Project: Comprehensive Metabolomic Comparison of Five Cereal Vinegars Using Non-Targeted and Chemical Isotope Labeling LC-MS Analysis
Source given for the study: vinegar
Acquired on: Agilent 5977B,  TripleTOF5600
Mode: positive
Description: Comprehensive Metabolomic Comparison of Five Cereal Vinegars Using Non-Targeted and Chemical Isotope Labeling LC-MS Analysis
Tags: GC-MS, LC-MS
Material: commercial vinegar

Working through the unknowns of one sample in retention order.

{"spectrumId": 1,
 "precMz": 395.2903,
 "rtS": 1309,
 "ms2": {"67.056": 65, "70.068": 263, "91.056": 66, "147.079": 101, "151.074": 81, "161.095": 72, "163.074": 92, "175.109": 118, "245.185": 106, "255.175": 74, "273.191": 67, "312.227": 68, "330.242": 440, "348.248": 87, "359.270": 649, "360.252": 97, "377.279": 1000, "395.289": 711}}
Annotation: Ion formula probably C22H39N2O4+. Another ion of the same compound would help confirm this.
Peaks:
395.289 C22H39N2O4+ precursor
377.279 C22H37N2O3+ (H2O lost)
359.270 C22H35N2O2+ (2 H2O lost)
330.242 C21H32NO2+ (CH7NO2 lost)
245.185 C12H25N2O3+ (C10H14O lost)
175.109 C7H15N2O3+

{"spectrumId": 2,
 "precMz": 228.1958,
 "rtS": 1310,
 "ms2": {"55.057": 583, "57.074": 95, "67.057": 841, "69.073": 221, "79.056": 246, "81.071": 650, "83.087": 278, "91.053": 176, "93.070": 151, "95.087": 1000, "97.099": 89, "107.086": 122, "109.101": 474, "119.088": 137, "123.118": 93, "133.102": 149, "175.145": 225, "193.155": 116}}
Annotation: Composition C13H26NO2+; not identified further. Another ion of the same compound would help confirm this. Some main peaks are unassigned, so the spectrum may be mixed.

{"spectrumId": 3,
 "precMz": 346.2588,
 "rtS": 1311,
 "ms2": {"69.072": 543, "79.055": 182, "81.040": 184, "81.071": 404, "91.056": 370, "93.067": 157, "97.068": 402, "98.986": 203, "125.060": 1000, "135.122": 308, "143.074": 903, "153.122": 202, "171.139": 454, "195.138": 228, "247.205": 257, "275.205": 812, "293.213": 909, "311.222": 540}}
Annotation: Ion formula probably C18H36NO5+.
Peaks:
311.222 C18H31O4+ (H2O + NH3 lost)
293.213 C18H29O3+ (2 H2O + NH3 lost)
247.205 C17H27O+ (CH9NO4 lost)
171.139 C10H19O2+ (C8H17NO3 lost)
125.060 C7H9O2+
81.071 C6H9+
79.055 C6H7+

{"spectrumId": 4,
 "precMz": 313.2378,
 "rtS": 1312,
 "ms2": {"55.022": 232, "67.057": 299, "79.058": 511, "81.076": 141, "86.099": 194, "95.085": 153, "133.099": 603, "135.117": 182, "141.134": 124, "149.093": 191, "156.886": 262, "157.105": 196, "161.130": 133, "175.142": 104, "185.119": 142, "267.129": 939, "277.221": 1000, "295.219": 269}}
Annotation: Likely formula C18H32O4 ([M+H]+, ion C18H33O4+). Some main peaks are unassigned, so the spectrum may be mixed.

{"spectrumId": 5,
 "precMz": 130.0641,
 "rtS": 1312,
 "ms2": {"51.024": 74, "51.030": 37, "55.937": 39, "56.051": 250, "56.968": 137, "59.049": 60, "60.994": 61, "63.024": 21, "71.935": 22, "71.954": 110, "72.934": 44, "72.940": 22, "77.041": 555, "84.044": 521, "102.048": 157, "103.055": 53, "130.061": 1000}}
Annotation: By mass alone: 103.055 C8H7+, 59.049 C3H7O+, 51.024 C4H3+. Formula: undetermined. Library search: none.

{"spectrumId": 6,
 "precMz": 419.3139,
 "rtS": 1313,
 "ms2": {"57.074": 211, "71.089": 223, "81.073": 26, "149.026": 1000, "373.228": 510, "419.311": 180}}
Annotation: Composition C26H43O4+; not identified further. Some main peaks are unassigned, so the spectrum may be mixed.

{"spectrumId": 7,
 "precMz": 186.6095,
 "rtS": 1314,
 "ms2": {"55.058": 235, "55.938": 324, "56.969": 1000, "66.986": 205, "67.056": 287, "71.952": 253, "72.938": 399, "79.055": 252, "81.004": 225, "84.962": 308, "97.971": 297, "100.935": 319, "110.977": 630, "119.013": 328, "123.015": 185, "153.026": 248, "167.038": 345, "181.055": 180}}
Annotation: Formula: undetermined. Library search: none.

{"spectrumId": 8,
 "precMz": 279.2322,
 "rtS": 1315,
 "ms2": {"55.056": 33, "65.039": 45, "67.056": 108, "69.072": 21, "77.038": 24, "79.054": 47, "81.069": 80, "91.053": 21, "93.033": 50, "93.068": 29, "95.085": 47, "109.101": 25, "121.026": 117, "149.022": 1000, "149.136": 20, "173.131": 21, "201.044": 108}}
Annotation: Ion formula probably C18H31O2+. Another ion of the same compound would help confirm this. Some main peaks are unassigned, so the spectrum may be mixed.

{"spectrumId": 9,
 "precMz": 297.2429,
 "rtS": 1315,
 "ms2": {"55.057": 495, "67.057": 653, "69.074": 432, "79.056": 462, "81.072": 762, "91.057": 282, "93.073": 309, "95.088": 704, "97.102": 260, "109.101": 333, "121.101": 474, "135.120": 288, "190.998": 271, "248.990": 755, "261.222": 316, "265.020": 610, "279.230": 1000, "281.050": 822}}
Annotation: Ion formula probably C18H33O3+. Some main peaks are unassigned, so the spectrum may be mixed.

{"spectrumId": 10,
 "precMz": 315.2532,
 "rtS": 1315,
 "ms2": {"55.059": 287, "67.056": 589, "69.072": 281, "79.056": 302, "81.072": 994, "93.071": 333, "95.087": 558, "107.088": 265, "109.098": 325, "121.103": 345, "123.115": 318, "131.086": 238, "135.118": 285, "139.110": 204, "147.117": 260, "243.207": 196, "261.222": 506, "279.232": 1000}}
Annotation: Composition C18H35O4+; not identified further. This scan alone may not settle the call. Some main peaks are unassigned, so the spectrum may be mixed.

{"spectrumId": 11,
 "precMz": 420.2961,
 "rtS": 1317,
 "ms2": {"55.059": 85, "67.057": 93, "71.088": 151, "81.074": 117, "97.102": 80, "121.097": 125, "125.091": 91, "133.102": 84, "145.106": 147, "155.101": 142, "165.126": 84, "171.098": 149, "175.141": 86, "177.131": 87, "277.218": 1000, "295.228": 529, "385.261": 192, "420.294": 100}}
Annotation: Losses from the precursor: H2O + NH3 to 385.261. By mass alone: 133.102 C10H13+, 121.097 C4H13N2O2+, 97.102 C7H13+. Formula: undetermined. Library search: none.

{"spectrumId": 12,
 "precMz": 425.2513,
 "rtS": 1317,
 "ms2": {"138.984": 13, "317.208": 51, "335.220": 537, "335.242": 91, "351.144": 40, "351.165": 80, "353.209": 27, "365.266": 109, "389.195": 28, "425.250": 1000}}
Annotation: Formula candidates: C21H38NaO7+ (score 0.19, explains 68%). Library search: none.

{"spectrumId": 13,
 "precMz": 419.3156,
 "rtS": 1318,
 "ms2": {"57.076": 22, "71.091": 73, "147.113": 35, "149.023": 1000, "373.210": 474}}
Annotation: [M+H]+ of C26H42O4; a weak lead is Diisononyl phthalate, CC(C)CCCCCCOC(=O)c1ccccc1C(=O)OCCCCCCC(C)C or something close to it. Class: Benzene and substituted derivatives.
Ranked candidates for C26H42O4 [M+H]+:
Diisononyl phthalate, CC(C)CCCCCCOC(=O)c1ccccc1C(=O)OCCCCCCC(C)C: 0.26
Octyl decyl phthalate, CCCCCCCCCCOC(=O)c1ccccc1C(=O)OCCCCCCCC: 0.05
Dinonyl phthalate, CCCCCCCCCOC(=O)c1ccccc1C(=O)OCCCCCCCCC: 0.03
none of these: 0.66
Peaks:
149.023 C8H5O3+

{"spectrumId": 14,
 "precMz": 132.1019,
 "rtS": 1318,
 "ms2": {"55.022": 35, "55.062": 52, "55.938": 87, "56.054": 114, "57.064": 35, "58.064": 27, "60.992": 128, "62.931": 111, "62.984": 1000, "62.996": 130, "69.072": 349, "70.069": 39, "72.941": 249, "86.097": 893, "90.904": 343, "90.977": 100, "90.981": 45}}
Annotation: Composition C6H14NO2+; not identified further. Some main peaks are unassigned, so the spectrum may be mixed.

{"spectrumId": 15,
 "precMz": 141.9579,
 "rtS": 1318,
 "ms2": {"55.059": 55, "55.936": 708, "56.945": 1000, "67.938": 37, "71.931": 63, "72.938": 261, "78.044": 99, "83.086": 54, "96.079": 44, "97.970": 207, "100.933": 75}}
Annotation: Likely inorganic or metal-containing ion.

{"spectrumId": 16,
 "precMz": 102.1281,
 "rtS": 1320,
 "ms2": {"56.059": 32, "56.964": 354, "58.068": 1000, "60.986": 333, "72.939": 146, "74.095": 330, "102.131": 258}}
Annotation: Ion formula probably C6H16N+. Some main peaks are unassigned, so the spectrum may be mixed.

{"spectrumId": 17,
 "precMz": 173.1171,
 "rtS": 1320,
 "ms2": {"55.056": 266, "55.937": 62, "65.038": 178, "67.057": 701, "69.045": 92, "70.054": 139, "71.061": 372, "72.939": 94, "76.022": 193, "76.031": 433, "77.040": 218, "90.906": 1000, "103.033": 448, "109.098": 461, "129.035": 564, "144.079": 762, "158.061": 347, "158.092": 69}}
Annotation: Likely formula C9H16O3 ([M+H]+, ion C9H17O3+). Some main peaks are unassigned, so the spectrum may be mixed.

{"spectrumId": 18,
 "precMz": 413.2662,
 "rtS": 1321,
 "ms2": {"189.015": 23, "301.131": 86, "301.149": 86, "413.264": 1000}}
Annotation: Likely formula C24H38O4 ([M+Na]+, ion C24H38NaO4+).

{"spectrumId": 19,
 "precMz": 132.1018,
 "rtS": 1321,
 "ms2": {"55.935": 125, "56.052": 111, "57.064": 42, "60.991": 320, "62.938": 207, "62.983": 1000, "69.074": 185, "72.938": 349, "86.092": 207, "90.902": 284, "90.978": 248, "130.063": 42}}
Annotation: Composition C6H14NO2+; not identified further. This scan alone may not settle the call. Some main peaks are unassigned, so the spectrum may be mixed.

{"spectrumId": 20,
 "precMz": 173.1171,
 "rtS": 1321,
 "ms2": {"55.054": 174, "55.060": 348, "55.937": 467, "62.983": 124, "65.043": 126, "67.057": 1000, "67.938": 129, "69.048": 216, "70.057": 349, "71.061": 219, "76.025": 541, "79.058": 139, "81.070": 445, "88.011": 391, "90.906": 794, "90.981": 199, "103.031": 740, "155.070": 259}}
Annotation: Ion formula probably C9H17O3+. This scan alone may not settle the call. Some main peaks are unassigned, so the spectrum may be mixed.

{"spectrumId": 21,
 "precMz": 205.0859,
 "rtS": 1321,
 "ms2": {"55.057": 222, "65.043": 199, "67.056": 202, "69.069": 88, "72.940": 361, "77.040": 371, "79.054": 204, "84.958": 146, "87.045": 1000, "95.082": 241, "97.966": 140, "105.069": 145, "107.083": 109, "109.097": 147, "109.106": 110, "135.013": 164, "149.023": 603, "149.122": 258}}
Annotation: Likely formula C12H12O3 ([M+H]+, ion C12H13O3+).

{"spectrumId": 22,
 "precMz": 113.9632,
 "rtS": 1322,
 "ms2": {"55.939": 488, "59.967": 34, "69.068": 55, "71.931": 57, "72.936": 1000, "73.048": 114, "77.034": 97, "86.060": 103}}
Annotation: Likely inorganic or metal-containing ion.

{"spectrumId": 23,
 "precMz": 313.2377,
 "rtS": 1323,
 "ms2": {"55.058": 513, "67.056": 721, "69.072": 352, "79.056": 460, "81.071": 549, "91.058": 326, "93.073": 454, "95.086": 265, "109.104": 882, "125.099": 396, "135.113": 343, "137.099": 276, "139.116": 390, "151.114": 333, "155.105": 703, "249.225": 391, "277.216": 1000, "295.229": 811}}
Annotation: Composition C18H33O4+; not identified further. This scan alone may not settle the call. Some main peaks are unassigned, so the spectrum may be mixed.

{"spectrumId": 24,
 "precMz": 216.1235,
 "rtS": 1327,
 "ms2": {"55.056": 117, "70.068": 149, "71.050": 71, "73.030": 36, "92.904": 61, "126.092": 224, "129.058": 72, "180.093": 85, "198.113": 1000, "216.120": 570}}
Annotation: Losses from the precursor: H2O to 198.113. Formula candidates: C10H18NO4+ (score 0.90, explains 59%). The first would be C10H17NO4 as [M+H]+. If C10H18NO4+: main product ions: 198.113 C10H16NO3+, 126.092 C7H12NO+, 71.050 C4H7O+. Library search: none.

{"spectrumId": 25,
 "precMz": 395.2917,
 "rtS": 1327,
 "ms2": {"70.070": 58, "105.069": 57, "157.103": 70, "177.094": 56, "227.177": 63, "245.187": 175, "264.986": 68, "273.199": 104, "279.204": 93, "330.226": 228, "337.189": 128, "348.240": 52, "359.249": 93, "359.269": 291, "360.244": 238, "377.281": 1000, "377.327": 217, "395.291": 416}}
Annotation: Losses from the precursor: H2O to 377.281. Formula candidates: C22H39N2O4+ (score 0.36, explains 45%). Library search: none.
